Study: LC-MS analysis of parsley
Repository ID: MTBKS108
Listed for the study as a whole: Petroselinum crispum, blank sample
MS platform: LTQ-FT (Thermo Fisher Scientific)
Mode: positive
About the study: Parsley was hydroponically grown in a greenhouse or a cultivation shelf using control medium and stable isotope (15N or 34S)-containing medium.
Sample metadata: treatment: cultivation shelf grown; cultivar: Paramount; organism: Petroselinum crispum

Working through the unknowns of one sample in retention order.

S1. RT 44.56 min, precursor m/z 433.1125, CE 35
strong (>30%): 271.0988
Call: Tentative composition C21H21O10+. This scan alone may not settle the call.

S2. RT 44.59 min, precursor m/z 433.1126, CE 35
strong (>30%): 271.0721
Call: Tentative composition C21H21O10+. This scan alone may not settle the call. Some main peaks are unassigned, so the spectrum may be mixed.

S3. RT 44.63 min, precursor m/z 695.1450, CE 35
strong (>30%): 271.0663 [C8H15O10+]
medium (5-30%): 519.2227 609.1815 651.2609 676.3514 677.3116
weak (<5%): 433.1856
Call: Tentative composition C30H31O19+.
Candidates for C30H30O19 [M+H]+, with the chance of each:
- Apigenin 7-glucuronide-4'-(6''-malonylglucoside), O=C(O)CC(=O)OCC1OC(Oc2ccc(-c3cc(=O)c4c(O)cc(OC5OC(C(=O)O)C(O)C(O)C5O)cc4o3)cc2)C(O)C(O)C1O, p=0.17
- something else, p=0.83
